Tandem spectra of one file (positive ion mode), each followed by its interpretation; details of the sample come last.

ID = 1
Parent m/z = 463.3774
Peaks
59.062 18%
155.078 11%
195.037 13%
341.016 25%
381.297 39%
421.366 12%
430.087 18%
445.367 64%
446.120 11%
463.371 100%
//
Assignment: Ion formula probably C29H51O4+. A better scan would help confirm this. RT 268 s.

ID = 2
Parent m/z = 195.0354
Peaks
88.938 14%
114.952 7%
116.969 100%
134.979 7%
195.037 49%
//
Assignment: Reads as inorganic or metal-containing ion. Estimated probability 0.80. RT 270 s.

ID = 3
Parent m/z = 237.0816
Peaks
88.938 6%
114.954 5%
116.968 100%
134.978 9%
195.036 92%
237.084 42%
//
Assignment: Reads as calcium adduct ion (CaC8H21O3S+). Estimated probability 0.93. RT 270 s.

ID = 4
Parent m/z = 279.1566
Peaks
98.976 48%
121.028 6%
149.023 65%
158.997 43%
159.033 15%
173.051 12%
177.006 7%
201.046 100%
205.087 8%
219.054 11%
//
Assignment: Reads as calcium adduct ion (CaC10H27N2O4+). Estimated probability 0.73. RT 270 s.

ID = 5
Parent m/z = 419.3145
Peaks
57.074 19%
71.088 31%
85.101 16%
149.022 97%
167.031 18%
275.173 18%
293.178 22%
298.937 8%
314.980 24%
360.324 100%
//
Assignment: Composition C26H43O4+; not identified further. A better scan would help confirm this. Some main peaks are unassigned, so the spectrum may be mixed. RT 273 s.

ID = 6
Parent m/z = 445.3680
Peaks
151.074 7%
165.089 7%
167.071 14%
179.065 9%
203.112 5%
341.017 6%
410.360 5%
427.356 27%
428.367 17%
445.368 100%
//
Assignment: Ion formula probably C29H49O3+. A better scan would help confirm this. Estimated probability 0.90. RT 273 s.
Peaks: 167.071 C9H11O3+; 427.356 C29H47O2+ loss of H2O; 445.368 precursor

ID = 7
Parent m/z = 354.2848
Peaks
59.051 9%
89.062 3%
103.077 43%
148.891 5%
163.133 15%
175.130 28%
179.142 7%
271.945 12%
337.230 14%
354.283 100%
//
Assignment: Ion formula probably C17H40NO6+. A better scan would help confirm this. RT 275 s.

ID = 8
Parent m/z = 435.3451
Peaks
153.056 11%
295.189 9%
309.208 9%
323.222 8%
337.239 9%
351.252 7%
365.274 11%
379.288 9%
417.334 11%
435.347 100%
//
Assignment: Ion formula probably C27H47O4+. Estimated probability 0.54. RT 276 s.
Peaks: 295.189 C17H27O4+; 309.208 C18H29O4+; 323.222 C19H31O4+; 337.239 C20H33O4+ loss of C7H14; 351.252 C21H35O4+ loss of C6H12; 417.334 C27H45O3+ loss of H2O; 435.347 precursor

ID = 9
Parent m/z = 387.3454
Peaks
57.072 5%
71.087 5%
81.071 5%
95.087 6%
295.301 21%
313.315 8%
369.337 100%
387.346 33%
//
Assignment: Likely the lipid MG 20:0 (C23H46O4, [M+H]+). Estimated probability 0.89. RT 283 s.
Peaks: 71.087 C5H11+; 81.071 C6H9+; 295.301 C20H39O+ loss of C3H8O3; 369.337 C23H45O3+ loss of H2O; 387.346 precursor

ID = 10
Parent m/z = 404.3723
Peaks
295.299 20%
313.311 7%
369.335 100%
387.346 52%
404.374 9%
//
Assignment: A weak lead: MG 20:0, C23H46O4, [M+NH4]+. Estimated probability 0.52. RT 283 s.
Peaks: 295.299 C20H39O+; 313.311 C20H41O2+ loss of C3H9NO2; 369.335 C23H45O3+ loss of H2O + NH3; 387.346 C23H47O4+ loss of NH3; 404.374 precursor

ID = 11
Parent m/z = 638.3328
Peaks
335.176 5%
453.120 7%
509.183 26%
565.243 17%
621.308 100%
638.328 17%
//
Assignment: Ion formula probably C33H54NO7P2+. Estimated probability 0.59. RT 284 s.
Peaks: 453.120 C21H27O7P2+; 509.183 C25H35O7P2+; 565.243 C29H43O7P2+ loss of C4H11N; 621.308 C33H51O7P2+ loss of NH3
Structure candidates for C33H50O7P2 [M+NH4]+, most likely first: CC(C)(C)c1ccc(OP2OCC3(CO2)COP(=O)(Oc2ccc(C(C)(C)C)cc2C(C)(C)C)OC3)c(C(C)(C)C)c1: 39%; not listed: 61%

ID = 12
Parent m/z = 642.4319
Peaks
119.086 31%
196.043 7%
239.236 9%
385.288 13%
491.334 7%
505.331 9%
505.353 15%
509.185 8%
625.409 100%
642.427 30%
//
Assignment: Losses from the precursor: NH3 to 625.409. By mass alone: 119.086 C9H11+. No confident formula. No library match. RT 284 s.

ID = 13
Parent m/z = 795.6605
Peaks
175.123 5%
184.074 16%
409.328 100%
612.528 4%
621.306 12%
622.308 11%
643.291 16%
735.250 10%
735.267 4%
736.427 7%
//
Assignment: Ion formula probably C46H92NaO8+. Estimated probability 0.65. RT 287 s.
Peaks: 409.328 C23H46NaO4+

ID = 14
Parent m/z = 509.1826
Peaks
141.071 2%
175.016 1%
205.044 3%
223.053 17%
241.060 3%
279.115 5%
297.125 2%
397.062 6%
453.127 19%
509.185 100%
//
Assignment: Reads as metal adduct ion. Estimated probability 0.66. RT 290 s.

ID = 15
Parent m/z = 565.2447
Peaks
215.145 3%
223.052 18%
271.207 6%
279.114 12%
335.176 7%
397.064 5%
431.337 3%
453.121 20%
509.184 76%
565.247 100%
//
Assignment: Ion formula probably C29H43O7P2+. Estimated probability 0.58. RT 290 s.
Peaks: 215.145 C15H19O+; 223.052 C11H12O3P+; 271.207 C19H27O+; 453.121 C21H27O7P2+; 509.184 C25H35O7P2+ loss of C4H8; 565.247 precursor

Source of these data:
Organism or sample type: Homo sapiens
Study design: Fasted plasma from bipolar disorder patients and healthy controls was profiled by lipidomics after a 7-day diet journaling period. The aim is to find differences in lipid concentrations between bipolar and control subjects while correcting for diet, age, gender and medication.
Material: fasted plasma
Clinical group: bipolar disorder (type I)
Method: positive mode QTOF
Dataset: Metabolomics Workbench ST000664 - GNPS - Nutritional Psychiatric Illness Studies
